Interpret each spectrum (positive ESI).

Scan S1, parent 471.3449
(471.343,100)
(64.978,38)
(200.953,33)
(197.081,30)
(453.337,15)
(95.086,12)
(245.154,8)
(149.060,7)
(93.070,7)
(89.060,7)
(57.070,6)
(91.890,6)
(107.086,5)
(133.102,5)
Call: Fragments with one fitting formula: 133.102 C10H13+, 107.086 C8H11+, 95.086 C7H11+, 93.070 C7H9+, 89.060 C4H9O2+, 57.070 C4H9+. Commonly read as 89.060 (polyethylene glycol unit), though other structures fit. Retention time: 392 s.

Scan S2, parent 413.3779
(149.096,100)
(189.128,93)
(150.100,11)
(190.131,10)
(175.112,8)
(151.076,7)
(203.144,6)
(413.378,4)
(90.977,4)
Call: Tentatively alpha-Tocopherol, Cc1c(C)c2c(c(C)c1O)CCC(C)(CCCC(C)CCCC(C)CCCC(C)C)O2 or a related isomer (C29H50O2, [M+H-H2O]+). (p = 0.60). Retention time: 395 s.
Chance of each structure: alpha-Tocopherol, Cc1c(C)c2c(c(C)c1O)CCC(C)(CCCC(C)CCCC(C)CCCC(C)C)O2 as [M+H-H2O]+: 0.60; 2,5,7,8-tetramethyl-2-(4,8,12-trimethyltridecyl)chromene, Cc1cc(C)c2c(c1C)OC(C)(CCCC(C)CCCC(C)CCCC(C)C)C=C2 as [M+H]+ (in silico): 0.04; 2-hexadecyl-2,5,7,8-tetramethyl-3,4-dihydrochromen-6-ol, CCCCCCCCCCCCCCCCC1(C)CCc2c(C)c(O)c(C)c(C)c2O1 as [M+H-H2O]+: 0.03; Cc1cc(C)c2c(c1C)OC(C)(CCCC(C)CCCC(C)CCCC(C)C)C(O)C2 as [M+H-H2O]+: 0.03; Cc1c(C)c2c(c(C)c1O)CC(C)(CCCC(C)CCCC(C)CCCC(C)C)OC2 as [M+H-H2O]+: 0.03; not listed: 0.27
Peak formulas, by exact mass: 149.096 C10H13O+; 175.112 C12H15O+; 189.128 C13H17O+; 203.144 C14H19O+; 413.378 C29H49O+ (precursor)

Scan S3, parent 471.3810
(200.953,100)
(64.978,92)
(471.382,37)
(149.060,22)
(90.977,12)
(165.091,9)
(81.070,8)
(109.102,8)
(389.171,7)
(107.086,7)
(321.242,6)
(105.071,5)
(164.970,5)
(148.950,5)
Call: Fragments with one fitting formula: 165.091 C10H13O2+, 109.102 C8H13+, 107.086 C8H11+, 105.071 C8H9+, 81.070 C6H9+. Retention time: 396 s.

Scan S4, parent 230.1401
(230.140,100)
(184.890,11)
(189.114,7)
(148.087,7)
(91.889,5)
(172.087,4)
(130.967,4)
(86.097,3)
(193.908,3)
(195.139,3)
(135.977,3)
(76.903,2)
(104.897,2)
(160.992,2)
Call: Ion formula C12H16N5+; adduct and structure open. This scan alone may not settle the call. Retention time: 396 s.

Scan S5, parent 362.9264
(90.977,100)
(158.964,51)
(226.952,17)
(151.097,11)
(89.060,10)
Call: Reads as salt cluster ion (C5H5O10Na6+). (p = 0.94). Retention time: 397 s.

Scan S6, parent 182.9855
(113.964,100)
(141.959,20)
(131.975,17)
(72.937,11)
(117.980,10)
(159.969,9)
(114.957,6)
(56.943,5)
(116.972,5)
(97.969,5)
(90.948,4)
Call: Likely inorganic or metal-containing ion. (p = 0.80). Retention time: 398 s.

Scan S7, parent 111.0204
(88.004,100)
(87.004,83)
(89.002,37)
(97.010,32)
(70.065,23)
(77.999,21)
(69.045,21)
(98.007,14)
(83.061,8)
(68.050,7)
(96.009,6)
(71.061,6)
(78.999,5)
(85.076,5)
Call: Unknown. Retention time: 399 s.

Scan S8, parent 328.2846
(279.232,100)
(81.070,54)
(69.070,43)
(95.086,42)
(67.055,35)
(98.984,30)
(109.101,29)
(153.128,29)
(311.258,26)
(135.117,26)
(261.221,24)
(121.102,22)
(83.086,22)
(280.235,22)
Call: A weak lead: FA 18:2;O methyl ester, C19H34O3, [M+NH4]+. (p = 0.57). Retention time: 399 s.
Peak formulas, by exact mass: 67.055 C5H7+; 69.070 C5H9+; 81.070 C6H9+; 83.086 C6H11+; 95.086 C7H11+; 109.101 C8H13+; 121.102 C9H13+; 135.117 C10H15+; 153.128 C10H17O+; 261.221 C18H29O+; 279.232 C18H31O2+; 311.258 C19H35O3+

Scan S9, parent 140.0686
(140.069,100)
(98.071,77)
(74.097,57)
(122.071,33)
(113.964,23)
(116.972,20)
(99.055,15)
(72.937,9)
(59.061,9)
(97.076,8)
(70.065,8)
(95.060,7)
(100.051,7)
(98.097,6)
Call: Fragments with one fitting formula: 100.051 C3H6N3O+, 99.055 C4H7N2O+, 98.071 C4H8N3+, 95.060 C5H7N2+, 70.065 C4H8N+, 59.061 C2H7N2+. Retention time: 399 s.

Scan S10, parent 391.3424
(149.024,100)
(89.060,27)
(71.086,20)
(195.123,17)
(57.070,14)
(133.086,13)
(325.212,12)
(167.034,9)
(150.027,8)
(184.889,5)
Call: Tentative composition C22H47O5+. Retention time: 400 s.

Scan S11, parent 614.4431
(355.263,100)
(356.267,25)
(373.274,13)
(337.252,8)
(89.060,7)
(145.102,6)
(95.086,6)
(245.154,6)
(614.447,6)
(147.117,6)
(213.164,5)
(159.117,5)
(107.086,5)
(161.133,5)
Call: C37H60NO6+; most likely C37H56O6 as [M+NH4]+. No structure assigned. (p = 0.88). Retention time: 400 s.
Chance of each structure for C37H56O6 [M+NH4]+: CC(C)Cc1ccc(C(C)C(=O)OC2CCC3(C)C(C2)CC(O)C2C3CC(O)C3(C)C(C(C)CCC(=O)O)CCC23)cc1 (in silico): 0.15; not listed: 0.85
Peak formulas, by exact mass: 95.086 C7H11+; 107.086 C8H11+; 145.102 C11H13+; 147.117 C11H15+; 159.117 C12H15+; 161.133 C12H17+; 213.164 C16H21+; 245.154 C16H21O2+; 337.252 C24H33O+; 355.263 C24H35O2+; 373.274 C24H37O3+; 614.447 C37H60NO6+ (precursor)

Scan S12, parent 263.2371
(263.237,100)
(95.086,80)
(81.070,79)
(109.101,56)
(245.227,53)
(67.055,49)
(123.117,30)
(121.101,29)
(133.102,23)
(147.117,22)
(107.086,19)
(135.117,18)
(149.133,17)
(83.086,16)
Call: Ion formula C18H31O+; adduct and structure open. Likely class: Fatty Acyls. (p = 1.00). Retention time: 401 s.
Peak formulas, by exact mass: 67.055 C5H7+; 81.070 C6H9+; 83.086 C6H11+; 95.086 C7H11+; 107.086 C8H11+; 109.101 C8H13+; 121.101 C9H13+; 123.117 C9H15+; 133.102 C10H13+; 135.117 C10H15+; 147.117 C11H15+; 149.133 C11H17+; 245.227 C18H29+; 263.237 C18H31O+ (precursor)

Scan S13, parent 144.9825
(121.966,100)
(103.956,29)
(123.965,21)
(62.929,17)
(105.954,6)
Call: Likely inorganic or metal-containing ion. (p = 0.80). Retention time: 401 s.

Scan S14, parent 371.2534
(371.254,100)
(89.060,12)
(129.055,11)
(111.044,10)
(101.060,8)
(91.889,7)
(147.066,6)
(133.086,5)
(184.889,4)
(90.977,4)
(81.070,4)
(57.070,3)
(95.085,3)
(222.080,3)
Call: Formula candidates: C19H35N2O5+ (score 0.10, explains 65%). Fragments with one fitting formula: 147.066 C6H11O4+, 133.086 C6H13O3+, 129.055 C6H9O3+, 111.044 C6H7O2+, 101.060 C5H9O2+, 95.085 C7H11+, 89.060 C4H9O2+, 81.070 C6H9+, 57.070 C4H9+. Commonly read as 133.086 (polyethylene glycol unit), 89.060 (polyethylene glycol unit), though other structures fit. Retention time: 402 s.

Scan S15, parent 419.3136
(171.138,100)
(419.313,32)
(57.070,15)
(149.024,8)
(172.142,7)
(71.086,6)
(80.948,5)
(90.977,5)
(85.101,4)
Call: Tentative composition C24H44NaO4+. Another ion of the same compound would help confirm this. (p = 0.61). Retention time: 402 s.
Peak formulas, by exact mass: 57.070 C4H9+; 71.086 C5H11+; 85.101 C6H13+; 171.138 C10H19O2+; 419.313 C24H44NaO4+ (precursor)

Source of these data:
Organism: Homo sapiens
Mass spectrometer: Q Exactive
Study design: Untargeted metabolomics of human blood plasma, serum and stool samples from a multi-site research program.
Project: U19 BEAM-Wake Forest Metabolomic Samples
Keywords: Serum, Plasma, Fecal
